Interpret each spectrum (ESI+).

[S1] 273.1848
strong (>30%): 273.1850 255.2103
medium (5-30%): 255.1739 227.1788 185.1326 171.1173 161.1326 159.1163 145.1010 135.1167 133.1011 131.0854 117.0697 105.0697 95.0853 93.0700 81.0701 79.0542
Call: Losses from the precursor: H2O to 255.1739, CH2O2 to 227.1788. Main product ions: 227.1788 C17H23+, 161.1326 C12H17+, 159.1163 C12H15+, 131.0854 C10H11+, 93.0700 C7H9+, 81.0701 C6H9+. Composition C18H25O2+; not identified further. RT = 4.0 min

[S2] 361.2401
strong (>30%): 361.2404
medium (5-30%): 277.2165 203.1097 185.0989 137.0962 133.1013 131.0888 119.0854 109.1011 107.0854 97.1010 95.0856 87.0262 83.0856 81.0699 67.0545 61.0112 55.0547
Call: Fragments with one fitting formula: 137.0962 C9H13O+, 119.0854 C9H11+, 109.1011 C8H13+, 95.0856 C7H11+, 83.0856 C6H11+, 81.0699 C6H9+, 67.0545 C5H7+, 55.0547 C4H7+. Candidate ion formulas, none certain: C19H37O4S+ (95% of fragment height). RT = 4.0 min

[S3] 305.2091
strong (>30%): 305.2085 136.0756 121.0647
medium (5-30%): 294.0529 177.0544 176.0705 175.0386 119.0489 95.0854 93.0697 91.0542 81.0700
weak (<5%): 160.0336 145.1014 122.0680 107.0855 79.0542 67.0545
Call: Fragments with one fitting formula: 121.0647 C8H9O+, 95.0854 C7H11+, 93.0697 C7H9+, 91.0542 C7H7+, 81.0700 C6H9+. RT = 4.0 min

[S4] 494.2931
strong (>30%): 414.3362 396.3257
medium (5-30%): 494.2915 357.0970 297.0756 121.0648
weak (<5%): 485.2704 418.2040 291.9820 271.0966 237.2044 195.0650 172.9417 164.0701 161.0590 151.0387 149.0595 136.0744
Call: Losses from the precursor: SO3 to 414.3362. Assigned ions: 414.3362 C27H44NO2+, 396.3257 C27H42NO+. Best ion formula, uncertain: C27H44NO5S+. RT = 4.0 min

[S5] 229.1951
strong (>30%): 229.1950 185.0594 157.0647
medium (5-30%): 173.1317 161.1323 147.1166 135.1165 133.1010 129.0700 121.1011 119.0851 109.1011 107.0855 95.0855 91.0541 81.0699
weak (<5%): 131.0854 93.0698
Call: Composition C17H25+; not identified further. This scan alone may not settle the call. RT = 4.0 min

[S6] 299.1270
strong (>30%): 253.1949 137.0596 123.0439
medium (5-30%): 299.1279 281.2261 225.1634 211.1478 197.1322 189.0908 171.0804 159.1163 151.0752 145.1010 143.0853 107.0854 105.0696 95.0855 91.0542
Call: Assigned ions: 189.0908 C12H13O2+, 151.0752 C9H11O2+, 137.0596 C8H9O2+, 123.0439 C7H7O2+. Best ion formula, uncertain: C18H19O4+. RT = 4.1 min

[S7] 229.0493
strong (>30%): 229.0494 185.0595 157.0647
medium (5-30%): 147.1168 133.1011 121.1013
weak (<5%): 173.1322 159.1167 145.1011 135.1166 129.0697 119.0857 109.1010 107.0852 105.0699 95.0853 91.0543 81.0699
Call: Losses from the precursor: CO2 to 185.0595. Assigned ions: 185.0595 C12H9O2+, 157.0647 C11H9O+. [M+H]+ of C13H8O4; best candidate, uncertain: Urolithin, O=c1oc2cc(O)ccc2c2ccc(O)cc12. RT = 4.1 min.
Ranked candidates for C13H8O4 [M+H]+: Urolithin, O=c1oc2cc(O)ccc2c2ccc(O)cc12 0.57; other 0.43

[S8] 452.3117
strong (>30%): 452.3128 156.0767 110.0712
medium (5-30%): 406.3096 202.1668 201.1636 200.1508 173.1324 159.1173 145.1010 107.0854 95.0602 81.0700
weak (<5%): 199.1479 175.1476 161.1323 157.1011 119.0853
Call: Ion C24H42N3O5+, likely [M+H]+ of C24H41N3O5; structure open. RT = 4.1 min.
Ranked candidates for C24H41N3O5 [M+H]+: O=C(O)CCCCCCCCCCCCCCCCC(=O)NC(Cc1cnc[nH]1)C(=O)O (in silico) 0.12; other 0.88

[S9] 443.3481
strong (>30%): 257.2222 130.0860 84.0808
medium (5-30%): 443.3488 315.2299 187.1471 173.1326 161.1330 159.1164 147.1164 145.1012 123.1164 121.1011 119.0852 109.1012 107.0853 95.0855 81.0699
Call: Ion C24H47N2O5+, likely [M+H]+ of C24H46N2O5; structure open. This scan alone may not settle the call. RT = 4.1 min

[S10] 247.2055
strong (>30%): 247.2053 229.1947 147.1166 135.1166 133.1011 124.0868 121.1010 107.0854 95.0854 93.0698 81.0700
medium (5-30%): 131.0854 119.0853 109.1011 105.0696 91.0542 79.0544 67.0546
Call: Losses from the precursor: H2O to 229.1947. Fragment formulas: 229.1947 C17H25+, 119.0853 C9H11+, 107.0854 C8H11+, 95.0854 C7H11+, 93.0698 C7H9+, 81.0700 C6H9+. Composition C17H27O+; not identified further. Likely class: Fatty Acyls. RT = 4.2 min

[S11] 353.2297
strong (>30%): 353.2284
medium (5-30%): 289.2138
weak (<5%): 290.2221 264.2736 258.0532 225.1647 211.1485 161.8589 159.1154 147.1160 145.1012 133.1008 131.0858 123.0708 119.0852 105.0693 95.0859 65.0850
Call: Losses from the precursor: CH2O2 + H2O to 289.2138. Assigned ions: 289.2138 C17H30NaO2+, 211.1485 C16H19+, 131.0858 C10H11+, 119.0852 C9H11+, 105.0693 C8H9+, 95.0859 C7H11+. Best ion formula, uncertain: C18H34NaO5+. RT = 4.2 min

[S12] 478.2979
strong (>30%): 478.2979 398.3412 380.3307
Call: Losses from the precursor: SO3 to 398.3412. Fragments: 398.3412 C27H44NO+, 380.3307 C27H42N+. Best ion formula, uncertain: C27H44NO4S+. RT = 4.2 min

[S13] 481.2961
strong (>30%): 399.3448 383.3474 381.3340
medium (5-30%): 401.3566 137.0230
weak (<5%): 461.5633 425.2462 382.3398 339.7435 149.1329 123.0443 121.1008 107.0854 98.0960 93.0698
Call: Best ion formula, uncertain: C30H41O5+. This scan alone may not settle the call. Some main peaks are unassigned, so the spectrum may be mixed. RT = 4.2 min

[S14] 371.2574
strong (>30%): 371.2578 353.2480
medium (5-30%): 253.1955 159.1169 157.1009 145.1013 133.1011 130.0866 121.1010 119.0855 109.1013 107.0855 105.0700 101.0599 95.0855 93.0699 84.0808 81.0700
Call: Losses from the precursor: H2O to 353.2480. Fragments with one fitting formula: 159.1169 C12H15+, 157.1009 C12H13+, 109.1013 C8H13+, 107.0855 C8H11+, 101.0599 C5H9O2+, 95.0855 C7H11+, 84.0808 C5H10N+, 81.0700 C6H9+. RT = 4.3 min

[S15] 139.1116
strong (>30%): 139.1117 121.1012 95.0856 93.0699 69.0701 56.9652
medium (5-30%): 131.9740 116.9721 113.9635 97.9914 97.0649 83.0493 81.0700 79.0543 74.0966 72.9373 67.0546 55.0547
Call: Losses from the precursor: C3H6 to 97.0649, C2H6O to 93.0699, C4H8 to 83.0493. Fragment formulas: 93.0699 C7H9+, 69.0701 C5H9+. Composition C9H15O+; not identified further. RT = 4.3 min.
Ranked candidates: Trans,cis-2,6-Nonadienal, CCC=CCCC=CC=O as [M+H]+ 0.10; 4-Hydroxynonenal, CCCCCC(O)C=CC=O as [M+H-H2O]+ 0.05; 2-prop-2-enylcyclohexan-1-one, C=CCC1CCCCC1=O as [M+H]+ 0.03; other 0.82

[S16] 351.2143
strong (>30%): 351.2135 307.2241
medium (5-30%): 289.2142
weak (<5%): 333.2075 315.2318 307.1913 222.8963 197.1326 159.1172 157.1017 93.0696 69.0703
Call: Losses from the precursor: CO2 to 307.2241. Fragments: 307.2241 C17H32NaO3+, 289.2142 C17H30NaO2+, 157.1017 C12H13+. Best ion formula, uncertain: C18H32NaO5+. RT = 4.3 min

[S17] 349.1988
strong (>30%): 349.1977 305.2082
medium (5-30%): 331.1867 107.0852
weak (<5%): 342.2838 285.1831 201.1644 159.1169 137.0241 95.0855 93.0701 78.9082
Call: Losses from the precursor: CO2 to 305.2082, CH2O2 + H2O to 285.1831. Assigned ions: 331.1867 C18H28NaO4+, 305.2082 C17H30NaO3+, 107.0852 C8H11+. Best ion formula, uncertain: C18H30NaO5+. RT = 4.3 min.
Ranked candidates for C18H30O5 [M+Na]+: Penisporolide A, CCC(O)CCCCC1CCC2(CC3OC(=O)C(C)(C)C3O2)O1 0.11; Gloeosporone, CCCCCC1CCCCCC(CC(=O)C2(O)CCC(=O)O2)O1 0.06; other 0.83

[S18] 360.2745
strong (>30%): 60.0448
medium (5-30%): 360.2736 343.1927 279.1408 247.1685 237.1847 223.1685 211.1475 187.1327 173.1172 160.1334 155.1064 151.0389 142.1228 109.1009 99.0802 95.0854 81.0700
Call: Peaks explained: 247.1685 C16H23O2+, 187.1327 C10H19O3+, 173.1172 C9H17O3+, 160.1334 C8H18NO2+, 95.0854 C7H11+, 60.0448 C2H6NO+. Ion C19H38NO5+, likely [M+H]+ of C19H37NO5; structure open. RT = 4.3 min

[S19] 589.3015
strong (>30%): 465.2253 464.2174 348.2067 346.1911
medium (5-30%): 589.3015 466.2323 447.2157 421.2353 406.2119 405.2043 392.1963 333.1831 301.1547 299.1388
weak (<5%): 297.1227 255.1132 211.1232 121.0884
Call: Fragments: 464.2174 C26H30N3O5+, 406.2119 C24H28N3O3+, 348.2067 C22H26N3O+, 346.1911 C22H24N3O+. Ion C33H41N4O6+, likely [M+H]+ of C33H40N4O6; structure open. RT = 4.4 min.
Ranked candidates for C33H40N4O6 [M+H]+: CC=C1C(=CC2=NC(=Cc3[nH]c(CC4NC(=O)C(CC)=C4C)c(C)c3CCC(=O)O)C(CCC(=O)O)=C2C)NC(=O)C1C (in silico) 0.10; other 0.90

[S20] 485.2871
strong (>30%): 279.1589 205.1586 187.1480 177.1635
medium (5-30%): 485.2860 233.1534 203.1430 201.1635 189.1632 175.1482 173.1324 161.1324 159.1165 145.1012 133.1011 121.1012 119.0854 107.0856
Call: Best ion formula, uncertain: C27H42NaO6+. This ion alone may not settle the call. RT = 4.4 min

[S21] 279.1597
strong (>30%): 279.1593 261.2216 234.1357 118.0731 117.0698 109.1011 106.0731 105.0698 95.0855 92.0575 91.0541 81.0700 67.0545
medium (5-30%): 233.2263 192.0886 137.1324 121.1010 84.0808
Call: Fragments with one fitting formula: 117.0698 C9H9+, 109.1011 C8H13+, 105.0698 C8H9+, 95.0855 C7H11+, 91.0541 C7H7+, 84.0808 C5H10N+, 81.0700 C6H9+, 67.0545 C5H7+. RT = 4.5 min

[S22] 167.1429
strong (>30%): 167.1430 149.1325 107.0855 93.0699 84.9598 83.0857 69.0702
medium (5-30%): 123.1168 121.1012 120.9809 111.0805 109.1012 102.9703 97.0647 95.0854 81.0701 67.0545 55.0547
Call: Losses from the precursor: H2O to 149.1325, C4H8 to 111.0805. Composition C11H19O+; not identified further. RT = 4.5 min

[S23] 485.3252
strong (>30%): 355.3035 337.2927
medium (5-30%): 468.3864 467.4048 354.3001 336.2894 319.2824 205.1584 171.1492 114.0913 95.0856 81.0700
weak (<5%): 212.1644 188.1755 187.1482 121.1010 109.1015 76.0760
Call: Best ion formula, uncertain: C30H45O5+. This scan alone may not settle the call. RT = 4.5 min

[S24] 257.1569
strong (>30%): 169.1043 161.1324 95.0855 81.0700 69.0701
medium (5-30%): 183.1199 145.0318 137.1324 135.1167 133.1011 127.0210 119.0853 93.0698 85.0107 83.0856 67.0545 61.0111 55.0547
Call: Fragment formulas: 169.1043 C10H17S+, 69.0701 C5H9+. Best ion formula, uncertain: C14H25O2S+. RT = 4.5 min

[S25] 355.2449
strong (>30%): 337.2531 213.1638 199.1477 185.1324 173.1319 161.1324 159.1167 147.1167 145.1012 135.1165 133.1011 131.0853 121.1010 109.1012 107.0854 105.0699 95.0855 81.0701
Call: Fragments with one fitting formula: 173.1319 C13H17+, 161.1324 C12H17+, 159.1167 C12H15+, 109.1012 C8H13+, 107.0854 C8H11+, 105.0699 C8H9+, 95.0855 C7H11+, 81.0701 C6H9+. Candidate ion formulas, none certain: C24H35S+ (94% of fragment height). RT = 4.5 min

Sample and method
Source given for the study: environmental samples
Mass spectrometer: Q Exactive
Method: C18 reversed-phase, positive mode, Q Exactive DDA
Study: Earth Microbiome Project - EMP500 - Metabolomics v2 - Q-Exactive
